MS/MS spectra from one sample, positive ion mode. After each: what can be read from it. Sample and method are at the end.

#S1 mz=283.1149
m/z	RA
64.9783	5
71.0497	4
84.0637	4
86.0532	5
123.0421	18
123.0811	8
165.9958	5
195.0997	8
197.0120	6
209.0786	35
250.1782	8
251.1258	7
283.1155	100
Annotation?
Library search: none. No confident formula. Fragments with one fitting formula: 123.0811 C8H11O+, 71.0497 C4H7O+.

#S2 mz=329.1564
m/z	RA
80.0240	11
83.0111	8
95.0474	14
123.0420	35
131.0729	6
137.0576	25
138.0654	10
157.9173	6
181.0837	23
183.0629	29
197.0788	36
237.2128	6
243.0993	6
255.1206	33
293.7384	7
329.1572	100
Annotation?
Ion C14H26NaO7+, likely [M+Na]+ of C14H26O7; structure open. Estimated probability 0.80.
Peak assignments: 83.0111 = C2H4NaO2+ | 95.0474 = C4H8NaO+ | 123.0420 = C5H8NaO2+ | 137.0576 = C6H10NaO2+ | 181.0837 = C8H14NaO3+ | 183.0629 = C7H12NaO4+ | 197.0788 = C8H14NaO4+ | 329.1572 = C14H26NaO7+ (precursor)

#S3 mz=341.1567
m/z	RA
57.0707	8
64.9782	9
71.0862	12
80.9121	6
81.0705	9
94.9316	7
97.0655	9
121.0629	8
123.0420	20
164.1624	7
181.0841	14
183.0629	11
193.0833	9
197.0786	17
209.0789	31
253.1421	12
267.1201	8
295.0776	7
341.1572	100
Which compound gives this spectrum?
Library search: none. No confident formula. Fragments with one fitting formula: 97.0655 C6H9O+, 81.0705 C6H9+, 71.0862 C5H11+, 57.0707 C4H9+.

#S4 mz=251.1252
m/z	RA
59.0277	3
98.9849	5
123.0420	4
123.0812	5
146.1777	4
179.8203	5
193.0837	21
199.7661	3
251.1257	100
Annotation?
Tentative composition C12H20NaO4+. Possibly formed in the source. Estimated probability 0.81.
Peak assignments: 123.0420 = C5H8NaO2+ | 123.0812 = C8H11O+ | 193.0837 = C9H14NaO3+ | 251.1257 = C12H20NaO4+ (precursor)

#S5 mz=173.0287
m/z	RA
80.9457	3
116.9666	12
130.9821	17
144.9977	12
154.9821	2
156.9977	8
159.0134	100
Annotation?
Likely magnesium adduct ion: MgC4H6N4ONa+. This scan alone may not settle the call. Estimated probability 0.74.

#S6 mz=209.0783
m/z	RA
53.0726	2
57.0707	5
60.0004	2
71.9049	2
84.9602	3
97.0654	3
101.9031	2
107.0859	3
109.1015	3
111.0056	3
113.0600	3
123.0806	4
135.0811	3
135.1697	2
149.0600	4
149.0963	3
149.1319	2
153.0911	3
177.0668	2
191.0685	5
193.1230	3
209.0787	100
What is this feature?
Tentative composition C9H14NaO4+. This spectrum alone may not be enough to confirm it. Estimated probability 0.70.
Peak assignments: 57.0707 = C4H9+ | 97.0654 = C6H9O+ | 107.0859 = C8H11+ | 111.0056 = C3H4NaO3+ | 113.0600 = C6H9O2+ | 123.0806 = C8H11O+ | 135.0811 = C9H11O+ | 149.0600 = C9H9O2+ | 191.0685 = C9H12NaO3+ | 209.0787 = C9H14NaO4+ (precursor)

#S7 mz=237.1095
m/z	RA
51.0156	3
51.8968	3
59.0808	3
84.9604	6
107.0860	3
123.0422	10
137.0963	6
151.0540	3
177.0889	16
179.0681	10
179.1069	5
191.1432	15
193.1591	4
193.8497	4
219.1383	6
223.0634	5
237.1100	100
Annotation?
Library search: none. No confident formula. Neutral losses: C2H4O2 to 177.0889. Fragments with one fitting formula: 107.0860 C8H11+.

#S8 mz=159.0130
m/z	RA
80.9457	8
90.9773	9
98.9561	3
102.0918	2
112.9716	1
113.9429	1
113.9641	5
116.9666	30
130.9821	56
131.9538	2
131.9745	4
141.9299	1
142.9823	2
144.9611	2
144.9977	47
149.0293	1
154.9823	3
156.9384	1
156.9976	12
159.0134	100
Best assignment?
Likely inorganic or metal-containing ion. Estimated probability 0.80.

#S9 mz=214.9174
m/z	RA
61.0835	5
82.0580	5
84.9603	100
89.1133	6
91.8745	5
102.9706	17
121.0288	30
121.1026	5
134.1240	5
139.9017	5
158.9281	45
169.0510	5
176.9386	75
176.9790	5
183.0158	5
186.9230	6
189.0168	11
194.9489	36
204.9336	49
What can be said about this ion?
Likely inorganic or metal-containing ion. Estimated probability 0.80.

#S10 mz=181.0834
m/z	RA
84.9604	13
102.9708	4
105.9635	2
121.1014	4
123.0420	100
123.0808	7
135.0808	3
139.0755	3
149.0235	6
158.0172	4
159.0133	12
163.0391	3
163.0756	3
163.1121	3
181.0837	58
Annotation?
Tentative composition C8H14NaO3+. Estimated probability 0.87.
Peak assignments: 123.0420 = C5H8NaO2+ | 123.0808 = C8H11O+ | 181.0837 = C8H14NaO3+ (precursor)
Chance of each structure for C8H14O3 [M+Na]+: 1-hydroxypropyl 2-methylbut-2-enoate, CC=C(C)C(=O)OC(O)CC, p=0.27 | 4-hydroxy-4-methylheptane-2,6-dione, CC(=O)CC(C)(O)CC(C)=O, p=0.09 | 1-hydroxypropyl 3-methylbut-2-enoate, CCC(O)OC(=O)C=C(C)C, p=0.07 | 6-hydroxy-6-methylheptane-2,4-dione, CC(=O)CC(=O)CC(C)(C)O, p=0.06 | not listed, p=0.51

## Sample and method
Mass spectrometer: Q Exactive
Preparation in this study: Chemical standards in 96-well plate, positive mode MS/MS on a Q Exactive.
This injection: run type: standard; method: positive mode, Q Exactive
Data set: MSMS-Chooser - GNPS00003
